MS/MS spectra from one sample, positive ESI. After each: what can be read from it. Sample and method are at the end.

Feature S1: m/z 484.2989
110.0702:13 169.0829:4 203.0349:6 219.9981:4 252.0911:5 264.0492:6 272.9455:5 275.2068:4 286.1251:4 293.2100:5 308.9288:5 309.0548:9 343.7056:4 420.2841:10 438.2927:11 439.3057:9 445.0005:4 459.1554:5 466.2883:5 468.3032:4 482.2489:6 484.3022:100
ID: Mass differences fit H2O to 466.2883, CH2O2 to 438.2927, CH2O2 + H2O to 420.2841. Formula: undetermined. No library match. Retention 3.4 min.

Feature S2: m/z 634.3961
121.1007:4[C9H13+] 137.1309:3 143.0856:6[C11H11+] 147.1160:5[C11H15+] 157.0971:4 163.1060:4 253.1941:13[C19H25+] 271.2098:6 276.8429:3 453.1889:3 501.8755:3 511.1204:4 515.9664:3 538.4398:4 545.3414:5 546.3415:4[C31H48NO7+ (C4H8O2 lost)] 557.3666:4[C30H53O9+ (C5H3N lost)] 574.3771:51[C33H52NO7+ (C2H4O2 lost)] 575.3868:19 576.3865:4[C33H54NO7+ (C2H2O2 lost)] 596.2679:3 634.3937:100[C35H56NO9+ precursor]
ID: Tentative composition C35H56NO9+. Confidence 0.57. Retention 3.4 min.

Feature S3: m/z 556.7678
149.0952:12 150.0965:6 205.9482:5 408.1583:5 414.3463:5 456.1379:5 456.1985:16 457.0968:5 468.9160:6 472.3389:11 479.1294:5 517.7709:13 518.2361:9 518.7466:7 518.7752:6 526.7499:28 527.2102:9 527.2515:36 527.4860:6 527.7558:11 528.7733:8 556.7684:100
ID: Mass differences fit CO to 528.7733. Formula: undetermined. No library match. Retention 3.4 min.

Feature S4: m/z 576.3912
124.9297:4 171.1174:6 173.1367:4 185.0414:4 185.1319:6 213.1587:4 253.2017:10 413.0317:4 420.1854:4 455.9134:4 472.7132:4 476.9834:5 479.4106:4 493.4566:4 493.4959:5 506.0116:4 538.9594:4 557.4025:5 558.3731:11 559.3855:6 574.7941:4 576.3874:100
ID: Tentative composition C33H54NO7+. This scan alone may not settle the call. Retention 3.4 min.

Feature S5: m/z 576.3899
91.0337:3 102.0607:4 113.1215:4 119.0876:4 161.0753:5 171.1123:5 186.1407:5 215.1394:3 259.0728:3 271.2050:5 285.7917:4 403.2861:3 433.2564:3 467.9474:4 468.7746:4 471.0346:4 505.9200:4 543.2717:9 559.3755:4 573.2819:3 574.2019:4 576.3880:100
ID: Tentative composition C33H54NO7+. Retention 3.4 min.

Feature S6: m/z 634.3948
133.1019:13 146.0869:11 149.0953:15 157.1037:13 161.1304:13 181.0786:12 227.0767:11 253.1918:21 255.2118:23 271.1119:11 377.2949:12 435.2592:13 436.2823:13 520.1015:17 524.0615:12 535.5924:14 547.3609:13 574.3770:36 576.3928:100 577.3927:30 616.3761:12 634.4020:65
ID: Mass differences fit C2H4O2 to 574.3770. Fragments with one fitting formula: 133.1019 C10H13+. Formula: undetermined. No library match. Retention 3.4 min.

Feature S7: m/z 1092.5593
127.0358:2 145.0494:9[C6H9O4+] 149.0954:3[C10H13O+] 163.0627:5 163.1141:3 166.1203:2 255.2129:7[C19H27+] 256.2115:3 273.2193:4[C19H29O+] 295.1001:2 1003.4951:2[C52H75O19+ (H11NO4 lost)] 1014.5139:3[C46H80NO23+ (C6H6 lost)] 1032.3975:2 1032.5369:52[C50H82NO21+ (C2H4O2 lost)] 1033.5432:30 1034.5425:10 1035.5574:2 1036.5574:2 1074.5344:4 1074.5697:3 1076.5513:2 1092.5587:100
ID: Tentative composition C52H86NO23+. Confidence 0.53. Retention 3.4 min.
Candidates for C52H85NO23 [M+H]+, with the chance of each: CC(=O)OC1CC(C)CNC12OC1CC3C4CCC5CC(OC6OC(CO)C(OC7OC(CO)C(O)C(OC8OCC(O)C(O)C8O)C7OC7OC(CO)C(O)C(O)C7O)C(O)C6O)CCC5(C)C4CCC3(C)C1C2C (0.40); not listed (0.60)

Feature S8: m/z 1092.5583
133.0491:2[C5H9O4+] 145.0488:6[C6H9O4+] 147.1137:1 149.0944:4 161.1345:2 163.0603:3[C6H11O5+] 223.0560:1 241.0725:1 255.2085:7 256.2130:2 273.2243:3 396.3311:2 414.3339:3 1003.5202:2 1014.5273:3[C50H80NO20+ (C2H6O3 lost)] 1032.5377:42[C50H82NO21+ (C2H4O2 lost)] 1033.5439:23 1034.5431:9 1035.5477:2 1074.5615:5 1075.5457:2 1092.5590:100[C52H86NO23+ precursor]
ID: Tentative composition C52H86NO23+. Confidence 0.53. Retention 3.5 min.
Candidates for C52H85NO23 [M+H]+, with the chance of each: CC(=O)OC1CC(C)CNC12OC1CC3C4CCC5CC(OC6OC(CO)C(OC7OC(CO)C(O)C(OC8OCC(O)C(O)C8O)C7OC7OC(CO)C(O)C(O)C7O)C(O)C6O)CCC5(C)C4CCC3(C)C1C2C (0.40); not listed (0.60)

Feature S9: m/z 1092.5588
127.0424:2 131.0839:2 145.0497:3[C6H9O4+] 147.1137:2 149.0954:5[C10H13O+] 161.1360:2 162.1261:2 163.0589:4[C6H11O5+] 163.1097:2 255.2083:12 273.2206:4[C19H29O+] 325.1172:3 385.3096:2[C26H41O2+] 414.3364:3[C27H44NO2+] 1014.5256:2 1032.4423:4 1032.5345:60[C50H82NO21+ (C2H4O2 lost)] 1033.5402:24 1034.5447:14 1074.5551:3[C52H84NO22+ (H2O lost)] 1075.5662:2 1092.5618:100[C52H86NO23+ precursor]
ID: Tentative composition C52H86NO23+. Confidence 0.53. Retention 3.5 min.
Candidates for C52H85NO23 [M+H]+, with the chance of each: CC(=O)OC1CC(C)CNC12OC1CC3C4CCC5CC(OC6OC(CO)C(OC7OC(CO)C(O)C(OC8OCC(O)C(O)C8O)C7OC7OC(CO)C(O)C(O)C7O)C(O)C6O)CCC5(C)C4CCC3(C)C1C2C (0.40); not listed (0.60)

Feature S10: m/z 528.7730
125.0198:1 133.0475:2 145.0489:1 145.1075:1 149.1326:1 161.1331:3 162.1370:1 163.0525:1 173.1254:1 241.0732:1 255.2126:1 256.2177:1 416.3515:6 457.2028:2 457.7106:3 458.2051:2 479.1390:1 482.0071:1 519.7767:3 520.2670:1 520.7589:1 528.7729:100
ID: Fragments with one fitting formula: 161.1331 C12H17+, 149.1326 C11H17+, 145.1075 C5H13N4O+. Formula: undetermined. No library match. Retention 3.5 min.

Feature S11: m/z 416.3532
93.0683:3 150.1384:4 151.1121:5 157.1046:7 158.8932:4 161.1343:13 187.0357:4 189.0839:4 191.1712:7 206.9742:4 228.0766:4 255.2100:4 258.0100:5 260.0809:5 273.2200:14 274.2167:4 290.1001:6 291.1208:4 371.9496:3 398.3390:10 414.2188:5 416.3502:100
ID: Tentatively Tomatidine, CC1CCC2(NC1)OC1CC3C4CCC5CC(O)CCC5(C)C4CCC3(C)C1C2C (C27H45NO2, [M+H]+). Retention 3.5 min.

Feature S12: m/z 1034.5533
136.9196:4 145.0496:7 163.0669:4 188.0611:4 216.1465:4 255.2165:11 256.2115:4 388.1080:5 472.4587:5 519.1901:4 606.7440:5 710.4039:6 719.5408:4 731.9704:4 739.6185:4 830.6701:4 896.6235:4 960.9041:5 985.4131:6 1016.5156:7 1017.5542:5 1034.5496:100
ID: Tentative composition C50H84NO21+. Retention 3.5 min.

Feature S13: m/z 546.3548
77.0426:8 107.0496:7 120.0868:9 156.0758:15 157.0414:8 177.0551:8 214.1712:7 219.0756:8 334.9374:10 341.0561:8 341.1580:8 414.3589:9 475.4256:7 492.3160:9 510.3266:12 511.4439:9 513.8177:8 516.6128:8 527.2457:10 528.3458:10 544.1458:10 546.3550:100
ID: Tentative composition C30H48N3O6+. This scan alone may not settle the call. Retention 3.7 min.

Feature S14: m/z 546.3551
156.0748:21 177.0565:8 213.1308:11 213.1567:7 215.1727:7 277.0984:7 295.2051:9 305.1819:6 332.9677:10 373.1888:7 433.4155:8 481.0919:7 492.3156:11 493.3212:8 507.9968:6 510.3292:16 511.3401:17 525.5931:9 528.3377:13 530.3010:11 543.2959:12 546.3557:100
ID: Tentative composition C30H48N3O6+. Retention 3.7 min.

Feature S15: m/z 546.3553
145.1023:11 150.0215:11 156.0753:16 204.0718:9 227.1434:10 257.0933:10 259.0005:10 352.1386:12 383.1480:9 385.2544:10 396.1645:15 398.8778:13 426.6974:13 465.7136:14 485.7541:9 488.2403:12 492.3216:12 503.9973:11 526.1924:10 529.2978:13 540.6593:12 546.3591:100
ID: The ion is C30H48N3O6+. This scan alone may not settle the call. Retention 3.8 min.

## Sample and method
Species: Homo sapiens
Mass spectrometer: impact
Extract: ethanol-water (9:1)
Method: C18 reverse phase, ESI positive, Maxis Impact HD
Material: feces
Time: day 6
Clinical group: healthy
Study: Malawi Legume Study
Keywords: Stool, metabolomics
